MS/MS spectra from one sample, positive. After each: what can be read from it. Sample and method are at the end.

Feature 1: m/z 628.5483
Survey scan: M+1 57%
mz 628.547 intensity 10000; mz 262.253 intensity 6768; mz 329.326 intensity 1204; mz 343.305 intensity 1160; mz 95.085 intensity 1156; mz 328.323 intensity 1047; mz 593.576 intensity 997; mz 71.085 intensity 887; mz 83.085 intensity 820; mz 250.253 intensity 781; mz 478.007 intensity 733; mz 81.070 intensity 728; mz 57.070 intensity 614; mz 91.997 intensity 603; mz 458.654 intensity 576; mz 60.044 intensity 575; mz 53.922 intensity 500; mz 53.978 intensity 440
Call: Candidate ion formulas, none certain: C37H74NO6+ 0.24. By mass alone: 95.085 C7H11+, 83.085 C6H11+, 81.070 C6H9+, 71.085 C5H11+, 60.044 C2H6NO+, 57.070 C4H9+. It comes off at 13.8 min.

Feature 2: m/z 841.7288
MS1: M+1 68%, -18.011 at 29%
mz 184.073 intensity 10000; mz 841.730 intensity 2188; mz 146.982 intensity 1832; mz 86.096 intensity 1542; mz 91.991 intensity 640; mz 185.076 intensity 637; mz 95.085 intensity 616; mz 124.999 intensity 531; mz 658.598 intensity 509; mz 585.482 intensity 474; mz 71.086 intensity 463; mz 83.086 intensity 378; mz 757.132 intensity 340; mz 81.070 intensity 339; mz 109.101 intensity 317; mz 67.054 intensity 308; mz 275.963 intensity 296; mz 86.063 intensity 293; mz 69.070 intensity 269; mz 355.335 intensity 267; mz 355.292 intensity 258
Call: By mass alone: 95.085 C7H11+, 86.096 C5H12N+. It comes off at 13.9 min.

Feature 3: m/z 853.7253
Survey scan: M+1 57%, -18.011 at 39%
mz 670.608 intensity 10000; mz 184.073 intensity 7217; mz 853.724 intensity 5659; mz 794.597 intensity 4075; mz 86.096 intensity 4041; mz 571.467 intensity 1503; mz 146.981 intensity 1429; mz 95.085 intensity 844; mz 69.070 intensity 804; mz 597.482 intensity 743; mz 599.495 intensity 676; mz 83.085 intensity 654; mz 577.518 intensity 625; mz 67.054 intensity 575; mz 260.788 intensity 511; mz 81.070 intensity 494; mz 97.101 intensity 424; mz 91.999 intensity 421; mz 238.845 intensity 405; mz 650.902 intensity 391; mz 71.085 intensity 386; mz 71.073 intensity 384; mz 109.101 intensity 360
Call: By mass alone: 95.085 C7H11+, 86.096 C5H12N+, 83.085 C6H11+, 69.070 C5H9+, 67.054 C5H7+. It comes off at 13.9 min.

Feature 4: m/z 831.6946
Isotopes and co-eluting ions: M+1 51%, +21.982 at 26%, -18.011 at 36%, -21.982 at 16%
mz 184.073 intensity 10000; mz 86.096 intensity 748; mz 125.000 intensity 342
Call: Tentative composition C47H96N2O7P+. This ion alone may not settle the call. Estimated probability 0.89. It comes off at 14.0 min.
Peak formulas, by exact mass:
86.096 = C5H12N+
184.073 = C5H15NO4P+

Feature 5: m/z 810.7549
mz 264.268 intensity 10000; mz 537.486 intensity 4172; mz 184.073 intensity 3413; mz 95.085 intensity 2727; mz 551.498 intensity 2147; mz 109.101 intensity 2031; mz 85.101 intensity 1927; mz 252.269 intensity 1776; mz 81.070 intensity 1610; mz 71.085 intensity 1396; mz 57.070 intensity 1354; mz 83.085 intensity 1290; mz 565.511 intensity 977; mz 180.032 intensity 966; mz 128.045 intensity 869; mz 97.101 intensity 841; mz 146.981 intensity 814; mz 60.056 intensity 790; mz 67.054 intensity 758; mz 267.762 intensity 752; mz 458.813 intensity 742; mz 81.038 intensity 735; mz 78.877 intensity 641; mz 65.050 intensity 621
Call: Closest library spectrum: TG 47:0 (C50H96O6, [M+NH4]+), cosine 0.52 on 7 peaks; too weak to name it. By mass alone: 109.101 C8H13+, 97.101 C7H13+, 95.085 C7H11+, 85.101 C6H13+, 83.085 C6H11+, 81.070 C6H9+, 71.085 C5H11+, 67.054 C5H7+, 57.070 C4H9+. The spectrum may be mixed. It comes off at 14.1 min.

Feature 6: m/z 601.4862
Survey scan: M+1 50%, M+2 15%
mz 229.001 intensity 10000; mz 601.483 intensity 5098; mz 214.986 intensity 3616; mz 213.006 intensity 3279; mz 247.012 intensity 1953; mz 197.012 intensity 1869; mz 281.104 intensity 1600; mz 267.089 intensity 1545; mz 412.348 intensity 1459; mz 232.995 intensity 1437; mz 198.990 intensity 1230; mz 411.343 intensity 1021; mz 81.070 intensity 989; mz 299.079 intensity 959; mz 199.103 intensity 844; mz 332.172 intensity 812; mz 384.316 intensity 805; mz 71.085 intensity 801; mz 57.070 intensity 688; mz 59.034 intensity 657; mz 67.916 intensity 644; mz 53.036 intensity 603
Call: By mass alone: 81.070 C6H9+, 71.085 C5H11+, 57.070 C4H9+. It comes off at 14.2 min.

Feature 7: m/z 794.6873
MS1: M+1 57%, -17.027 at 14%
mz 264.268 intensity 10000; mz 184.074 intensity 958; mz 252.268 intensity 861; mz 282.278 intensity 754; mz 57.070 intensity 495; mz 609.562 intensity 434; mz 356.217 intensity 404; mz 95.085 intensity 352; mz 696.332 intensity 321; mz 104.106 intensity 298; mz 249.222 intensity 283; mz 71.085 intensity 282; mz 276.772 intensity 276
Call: Ion C48H92NO7+, likely [M+H-H2O]+ of C48H93NO8; structure open. Estimated probability 0.89. It comes off at 14.3 min.
Peak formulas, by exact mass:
57.070 = C4H9+
252.268 = C17H34N+
264.268 = C18H34N+
282.278 = C18H36NO+

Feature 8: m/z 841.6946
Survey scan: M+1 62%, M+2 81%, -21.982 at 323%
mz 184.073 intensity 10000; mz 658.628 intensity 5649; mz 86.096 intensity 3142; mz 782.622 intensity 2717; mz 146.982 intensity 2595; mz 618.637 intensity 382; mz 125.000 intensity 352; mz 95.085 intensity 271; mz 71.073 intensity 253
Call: Losses from the precursor: C3H9N to 782.622. By mass alone: 86.096 C5H12N+. It comes off at 14.3 min.

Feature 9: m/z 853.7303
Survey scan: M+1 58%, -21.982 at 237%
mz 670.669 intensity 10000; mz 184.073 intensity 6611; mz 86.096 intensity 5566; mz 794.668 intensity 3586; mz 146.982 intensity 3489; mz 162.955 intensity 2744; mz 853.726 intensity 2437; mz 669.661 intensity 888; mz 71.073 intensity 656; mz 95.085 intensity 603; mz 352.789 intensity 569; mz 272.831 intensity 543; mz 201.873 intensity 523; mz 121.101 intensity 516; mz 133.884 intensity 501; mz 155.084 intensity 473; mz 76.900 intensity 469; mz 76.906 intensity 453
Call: By mass alone: 121.101 C9H13+, 95.085 C7H11+, 86.096 C5H12N+. It comes off at 14.4 min.

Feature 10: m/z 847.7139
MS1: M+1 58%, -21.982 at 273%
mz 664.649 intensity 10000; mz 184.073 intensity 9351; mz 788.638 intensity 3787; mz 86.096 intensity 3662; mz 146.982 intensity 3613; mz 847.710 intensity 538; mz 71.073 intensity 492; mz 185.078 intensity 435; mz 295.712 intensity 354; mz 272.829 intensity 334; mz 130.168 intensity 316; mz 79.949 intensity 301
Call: Losses from the precursor: C3H9N to 788.638. By mass alone: 86.096 C5H12N+. It comes off at 14.4 min.

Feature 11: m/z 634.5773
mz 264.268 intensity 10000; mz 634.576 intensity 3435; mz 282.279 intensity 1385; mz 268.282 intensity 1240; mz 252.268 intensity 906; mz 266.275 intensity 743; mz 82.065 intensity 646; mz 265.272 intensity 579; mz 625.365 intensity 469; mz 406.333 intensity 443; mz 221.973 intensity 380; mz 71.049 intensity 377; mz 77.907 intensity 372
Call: Ion C40H76NO4+, likely [M+H]+ of C40H75NO4; structure open. Estimated probability 0.76. The spectrum may be mixed. It comes off at 14.6 min.
Peak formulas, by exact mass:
82.065 = C5H8N+
252.268 = C17H34N+
264.268 = C18H34N+
282.279 = C18H36NO+
634.576 = precursor

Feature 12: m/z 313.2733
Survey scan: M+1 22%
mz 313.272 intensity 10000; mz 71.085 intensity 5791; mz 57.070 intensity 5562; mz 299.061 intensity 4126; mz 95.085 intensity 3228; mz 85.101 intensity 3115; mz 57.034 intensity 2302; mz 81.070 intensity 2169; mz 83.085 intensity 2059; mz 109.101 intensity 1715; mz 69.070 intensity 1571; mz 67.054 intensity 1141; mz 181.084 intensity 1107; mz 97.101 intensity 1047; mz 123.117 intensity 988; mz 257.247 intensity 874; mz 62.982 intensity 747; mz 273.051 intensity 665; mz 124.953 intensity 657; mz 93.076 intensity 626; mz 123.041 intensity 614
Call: Probably MG 16:0, C19H38O4, as [M+H-H2O]+. Estimated probability 0.72. It comes off at 14.6 min.
Peak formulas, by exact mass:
57.034 = C3H5O+
57.070 = C4H9+
67.054 = C5H7+
69.070 = C5H9+
71.085 = C5H11+
81.070 = C6H9+
83.085 = C6H11+
85.101 = C6H13+
95.085 = C7H11+
97.101 = C7H13+
109.101 = C8H13+
123.117 = C9H15+
257.247 = C16H33O2+ (C3H4O lost)
313.272 = precursor

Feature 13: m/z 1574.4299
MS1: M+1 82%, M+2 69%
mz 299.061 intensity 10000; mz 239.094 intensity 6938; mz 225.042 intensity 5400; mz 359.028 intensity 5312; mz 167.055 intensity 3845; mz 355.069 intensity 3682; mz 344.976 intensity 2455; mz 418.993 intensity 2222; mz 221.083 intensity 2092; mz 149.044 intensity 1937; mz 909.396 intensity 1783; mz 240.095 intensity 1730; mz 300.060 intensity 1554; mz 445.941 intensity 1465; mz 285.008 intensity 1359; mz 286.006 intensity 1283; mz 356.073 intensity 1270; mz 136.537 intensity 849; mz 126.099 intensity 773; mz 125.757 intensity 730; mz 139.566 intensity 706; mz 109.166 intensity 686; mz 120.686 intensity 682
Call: Reads as siloxane background ion. Estimated probability 0.95. It comes off at 14.6 min.

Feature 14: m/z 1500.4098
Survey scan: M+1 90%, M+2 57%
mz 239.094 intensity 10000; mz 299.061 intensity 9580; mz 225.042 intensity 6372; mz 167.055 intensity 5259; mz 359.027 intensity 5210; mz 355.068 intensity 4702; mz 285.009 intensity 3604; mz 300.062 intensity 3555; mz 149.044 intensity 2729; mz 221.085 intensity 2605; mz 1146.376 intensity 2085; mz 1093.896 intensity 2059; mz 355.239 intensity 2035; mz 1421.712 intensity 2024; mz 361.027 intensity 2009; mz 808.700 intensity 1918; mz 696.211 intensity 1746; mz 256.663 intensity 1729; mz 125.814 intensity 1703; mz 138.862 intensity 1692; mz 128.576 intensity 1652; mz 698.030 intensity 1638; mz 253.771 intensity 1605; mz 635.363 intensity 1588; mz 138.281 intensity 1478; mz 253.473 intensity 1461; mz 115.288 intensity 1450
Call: Reads as siloxane background ion. Estimated probability 0.95. It comes off at 14.7 min.

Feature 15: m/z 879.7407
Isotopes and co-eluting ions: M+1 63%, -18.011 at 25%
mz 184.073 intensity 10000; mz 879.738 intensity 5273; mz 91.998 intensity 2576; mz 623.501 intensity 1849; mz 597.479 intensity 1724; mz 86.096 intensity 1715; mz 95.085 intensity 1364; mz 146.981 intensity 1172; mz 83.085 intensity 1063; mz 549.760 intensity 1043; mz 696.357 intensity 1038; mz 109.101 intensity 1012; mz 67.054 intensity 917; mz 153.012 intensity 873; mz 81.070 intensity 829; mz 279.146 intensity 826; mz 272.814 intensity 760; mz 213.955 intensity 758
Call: By mass alone: 109.101 C8H13+, 95.085 C7H11+, 86.096 C5H12N+, 83.085 C6H11+, 81.070 C6H9+, 67.054 C5H7+. It comes off at 14.7 min.

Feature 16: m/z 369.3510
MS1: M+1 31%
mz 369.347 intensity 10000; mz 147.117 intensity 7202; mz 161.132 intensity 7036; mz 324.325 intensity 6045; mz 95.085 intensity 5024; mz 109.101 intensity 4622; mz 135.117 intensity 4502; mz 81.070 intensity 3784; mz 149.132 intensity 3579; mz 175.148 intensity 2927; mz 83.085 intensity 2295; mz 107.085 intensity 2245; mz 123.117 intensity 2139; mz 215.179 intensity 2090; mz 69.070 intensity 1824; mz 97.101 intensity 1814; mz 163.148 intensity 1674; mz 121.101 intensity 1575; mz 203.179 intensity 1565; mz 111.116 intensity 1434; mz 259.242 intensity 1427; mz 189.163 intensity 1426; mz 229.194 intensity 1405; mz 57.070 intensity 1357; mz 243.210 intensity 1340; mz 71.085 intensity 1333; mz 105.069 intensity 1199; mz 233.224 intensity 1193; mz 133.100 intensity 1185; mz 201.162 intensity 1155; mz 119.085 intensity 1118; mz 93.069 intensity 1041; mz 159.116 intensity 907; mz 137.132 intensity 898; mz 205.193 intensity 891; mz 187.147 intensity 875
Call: By mass alone: 163.148 C12H19+, 161.132 C12H17+, 159.116 C12H15+, 149.132 C11H17+, 147.117 C11H15+, 137.132 C10H17+, 135.117 C10H15+, 123.117 C9H15+, 121.101 C9H13+, 119.085 C9H11+, 111.116 C8H15+, 109.101 C8H13+, 107.085 C8H11+, 105.069 C8H9+, 97.101 C7H13+, 95.085 C7H11+, 93.069 C7H9+, 83.085 C6H11+, 81.070 C6H9+, 71.085 C5H11+, 69.070 C5H9+, 57.070 C4H9+. It comes off at 14.8 min.

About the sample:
Species: Homo sapiens
MS platform: Thermo Q Exactive Orbitrap
Preparation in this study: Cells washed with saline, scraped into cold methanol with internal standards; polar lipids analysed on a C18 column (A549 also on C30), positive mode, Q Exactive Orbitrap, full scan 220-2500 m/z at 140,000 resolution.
Material: lung cancer cells
Method: reversed phase C18, positive mode
Strain: A549
Time: 24 hours
Genotype: wild type
Study: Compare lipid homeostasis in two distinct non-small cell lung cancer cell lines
